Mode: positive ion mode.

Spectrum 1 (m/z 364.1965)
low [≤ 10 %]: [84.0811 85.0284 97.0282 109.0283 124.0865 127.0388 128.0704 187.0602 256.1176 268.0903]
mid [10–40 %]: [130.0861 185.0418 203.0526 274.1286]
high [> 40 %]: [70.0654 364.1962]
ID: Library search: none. Candidate ion formulas, none certain: C16H30NO8+ 0.48. By mass alone: 130.0861 C6H12NO2+, 128.0704 C6H10NO2+, 127.0388 C6H7O3+, 109.0283 C6H5O2+, 85.0284 C4H5O2+, 70.0654 C4H8N+. Possible markers: 70.0654 (proline immonium). Eluted at 0.5 min.

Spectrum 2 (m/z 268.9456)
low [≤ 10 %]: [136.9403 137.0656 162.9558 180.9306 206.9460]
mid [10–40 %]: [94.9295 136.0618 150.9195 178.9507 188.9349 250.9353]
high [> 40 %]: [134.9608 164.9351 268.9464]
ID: Reads as inorganic or metal-containing ion. Estimated probability 0.80. Eluted at 0.3 min.

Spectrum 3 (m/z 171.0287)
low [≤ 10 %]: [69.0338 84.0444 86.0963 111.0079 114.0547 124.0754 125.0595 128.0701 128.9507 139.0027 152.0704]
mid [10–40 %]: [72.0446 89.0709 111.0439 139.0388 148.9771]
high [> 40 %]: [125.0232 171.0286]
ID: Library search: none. No formula scored well. Mass differences fit CH4O to 139.0027, CH2O2 to 125.0232, C2H4O2 to 111.0079. By mass alone: 139.0388 C7H7O3+, 125.0232 C6H5O3+, 111.0439 C6H7O2+, 111.0079 C5H3O3+, 69.0338 C4H5O+. Eluted at 0.5 min.

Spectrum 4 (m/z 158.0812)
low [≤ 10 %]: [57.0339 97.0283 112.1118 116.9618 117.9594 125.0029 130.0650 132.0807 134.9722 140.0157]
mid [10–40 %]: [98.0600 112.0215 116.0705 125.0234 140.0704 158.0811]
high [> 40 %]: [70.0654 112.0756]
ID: Tentatively N-acetylproline, CC(=O)N1CCCC1C(=O)O or a related isomer (C7H11NO3, [M+H]+). Estimated probability 0.52. Eluted at 0.5 min.
Fragment ions: 158.0811 precursor; 140.0704 C7H10NO2+; 116.0705 C5H10NO2+; 112.0756 C6H10NO+; 98.0600 C5H8NO+; 97.0283 C5H5O2+; 70.0654 C4H8N+; 57.0339 C3H5O+
Candidates for C7H11NO3 [M+H]+, with the chance of each: 46% N-acetylproline, CC(=O)N1CCCC1C(=O)O; 54% not listed

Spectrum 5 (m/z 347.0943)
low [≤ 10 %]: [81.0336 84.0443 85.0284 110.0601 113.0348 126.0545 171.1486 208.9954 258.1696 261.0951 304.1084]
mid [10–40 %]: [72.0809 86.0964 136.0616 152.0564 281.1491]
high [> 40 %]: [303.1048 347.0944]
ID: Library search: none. Candidate ion formulas, none certain: C10H15N6O8+ 0.09. Mass differences fit CO2 to 303.1048. By mass alone: 136.0616 C5H6N5+, 126.0545 C6H8NO2+, 113.0348 C4H5N2O2+, 110.0601 C6H8NO+, 86.0964 C5H12N+, 85.0284 C4H5O2+, 84.0443 C4H6NO+, 81.0336 C5H5O+, 72.0809 C4H10N+. Possible markers: 136.0616 (protonated adenine), 86.0964 (leucine or isoleucine immonium). Eluted at 0.5 min.

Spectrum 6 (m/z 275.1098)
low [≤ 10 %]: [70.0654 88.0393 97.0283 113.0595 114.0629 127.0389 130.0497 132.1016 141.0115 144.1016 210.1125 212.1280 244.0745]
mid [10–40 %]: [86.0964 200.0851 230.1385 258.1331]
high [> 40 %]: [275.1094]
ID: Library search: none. No formula scored well. By mass alone: 144.1016 C7H14NO2+, 132.1016 C6H14NO2+, 130.0497 C5H8NO3+, 113.0595 C6H9O2+, 97.0283 C5H5O2+, 88.0393 C3H6NO2+, 86.0964 C5H12N+, 70.0654 C4H8N+. Possible markers: 86.0964 (leucine or isoleucine immonium), 70.0654 (proline immonium). Eluted at 0.4 min.

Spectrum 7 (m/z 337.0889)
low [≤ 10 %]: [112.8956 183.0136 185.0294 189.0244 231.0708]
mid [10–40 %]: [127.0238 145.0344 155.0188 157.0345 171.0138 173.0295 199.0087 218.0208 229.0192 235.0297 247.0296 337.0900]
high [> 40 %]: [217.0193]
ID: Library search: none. Candidate ion formulas, none certain: C9H22O11P+ 0.25. Eluted at 0.3 min.

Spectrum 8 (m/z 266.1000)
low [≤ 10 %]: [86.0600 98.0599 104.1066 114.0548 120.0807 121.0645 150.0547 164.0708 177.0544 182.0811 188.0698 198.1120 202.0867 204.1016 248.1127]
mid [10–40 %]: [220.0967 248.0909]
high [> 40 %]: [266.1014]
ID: Ion C13H16NO5+, likely [M+H]+ of C13H15NO5; structure open. Estimated probability 0.73. Eluted at 0.5 min.
Fragment ions: 266.1014 precursor; 248.0909 C13H14NO4+; 220.0967 C12H14NO3+; 204.1016 C12H14NO2+; 202.0867 C12H12NO2+; 188.0698 C11H10NO2+; 182.0811 C9H12NO3+; 177.0544 C10H9O3+; 164.0708 C9H10NO2+; 150.0547 C8H8NO2+; 121.0645 C8H9O+; 120.0807 C8H10N+; 114.0548 C5H8NO2+; 98.0599 C5H8NO+; 86.0600 C4H8NO+

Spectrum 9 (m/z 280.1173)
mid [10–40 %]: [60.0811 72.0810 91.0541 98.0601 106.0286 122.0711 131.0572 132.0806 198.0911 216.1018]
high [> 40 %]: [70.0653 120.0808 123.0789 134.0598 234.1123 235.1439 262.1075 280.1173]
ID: Best ion formula, uncertain: C14H18NO5+. Estimated probability 0.56. Eluted at 0.5 min.
Fragment ions: 280.1173 precursor; 262.1075 C14H16NO4+; 234.1123 C13H16NO3+; 216.1018 C13H14NO2+; 198.0911 C13H12NO+; 134.0598 C8H8NO+; 132.0806 C9H10N+; 120.0808 C8H10N+; 106.0286 C6H4NO+; 98.0601 C5H8NO+; 91.0541 C7H7+; 72.0810 C4H10N+; 70.0653 C4H8N+; 60.0811 C3H10N+

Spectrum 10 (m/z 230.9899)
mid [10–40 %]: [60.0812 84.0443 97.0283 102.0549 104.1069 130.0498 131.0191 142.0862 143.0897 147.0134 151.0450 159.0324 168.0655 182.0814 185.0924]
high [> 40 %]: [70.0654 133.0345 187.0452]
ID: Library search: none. No formula scored well. Eluted at 0.3 min.

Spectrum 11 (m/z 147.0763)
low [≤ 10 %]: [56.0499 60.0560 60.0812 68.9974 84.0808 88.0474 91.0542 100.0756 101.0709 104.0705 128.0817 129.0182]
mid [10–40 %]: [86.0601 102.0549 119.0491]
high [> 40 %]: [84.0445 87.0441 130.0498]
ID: Likely Glutamine, NC(=O)CCC(N)C(=O)O (C5H10N2O3, [M+H]+). Likely class: Carboxylic acids and derivatives. Estimated probability 0.82. Eluted at 0.3 min.
Fragment ions: 130.0498 C5H8NO3+; 104.0705 C4H10NO2+; 102.0549 C4H8NO2+; 87.0441 C4H7O2+; 86.0601 C4H8NO+; 84.0445 C4H6NO+; 60.0812 C3H10N+
Candidates for C5H10N2O3 [M+H]+, with the chance of each: 82% Glutamine, NC(=O)CCC(N)C(=O)O; 18% not listed

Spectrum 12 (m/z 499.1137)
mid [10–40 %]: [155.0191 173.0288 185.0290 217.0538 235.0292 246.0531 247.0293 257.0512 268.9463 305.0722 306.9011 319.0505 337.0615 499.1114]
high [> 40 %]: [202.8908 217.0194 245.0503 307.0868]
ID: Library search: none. No formula scored well. Mass differences fit C6H10O5 to 337.0615, C6H12O6 to 319.0505. Eluted at 0.3 min.

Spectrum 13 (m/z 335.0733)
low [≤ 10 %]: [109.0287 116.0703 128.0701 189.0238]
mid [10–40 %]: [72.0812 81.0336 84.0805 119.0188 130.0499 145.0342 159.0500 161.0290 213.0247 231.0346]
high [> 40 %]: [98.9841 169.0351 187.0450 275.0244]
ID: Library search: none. No formula scored well. By mass alone: 130.0499 C5H8NO3+, 116.0703 C5H10NO2+, 109.0287 C6H5O2+, 84.0805 C5H10N+, 81.0336 C5H5O+, 72.0812 C4H10N+. Eluted at 0.3 min.

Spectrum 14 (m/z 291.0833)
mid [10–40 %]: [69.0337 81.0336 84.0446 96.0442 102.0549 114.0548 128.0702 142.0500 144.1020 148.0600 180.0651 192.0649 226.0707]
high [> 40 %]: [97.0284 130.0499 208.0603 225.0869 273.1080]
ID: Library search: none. No formula scored well. By mass alone: 142.0500 C6H8NO3+, 130.0499 C5H8NO3+, 128.0702 C6H10NO2+, 114.0548 C5H8NO2+, 102.0549 C4H8NO2+, 97.0284 C5H5O2+, 96.0442 C5H6NO+, 84.0446 C4H6NO+, 81.0336 C5H5O+, 69.0337 C4H5O+. Possible markers: 84.0446 (glutamate or glutamine fragment). Eluted at 0.4 min.

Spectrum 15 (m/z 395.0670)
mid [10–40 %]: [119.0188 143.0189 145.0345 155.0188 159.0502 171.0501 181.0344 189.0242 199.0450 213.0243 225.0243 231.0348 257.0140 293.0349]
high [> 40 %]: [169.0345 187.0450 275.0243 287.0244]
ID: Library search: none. Candidate ion formulas, none certain: C18H16N2NaO5S+ 0.25. Eluted at 0.3 min.

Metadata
Source given for the study: C57BL/6N
Instrument: Q Exactive
Preparation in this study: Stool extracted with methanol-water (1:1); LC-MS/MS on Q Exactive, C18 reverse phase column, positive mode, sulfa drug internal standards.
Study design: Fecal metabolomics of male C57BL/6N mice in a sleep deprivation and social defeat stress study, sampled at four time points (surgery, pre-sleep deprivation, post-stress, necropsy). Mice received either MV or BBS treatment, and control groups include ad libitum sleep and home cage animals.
Sample: latitude and longitude as deposited: 42.06 N, 87.67 W; method: C18 reverse phase, positive mode, Q Exactive; material: rodent bedding; extract: methanol-water (1:1); time: pre sleep deprivation
Study: ONR Primary - Stool
Keywords: sleep, GNPS, ONR, Stool, Metabolomics
Repository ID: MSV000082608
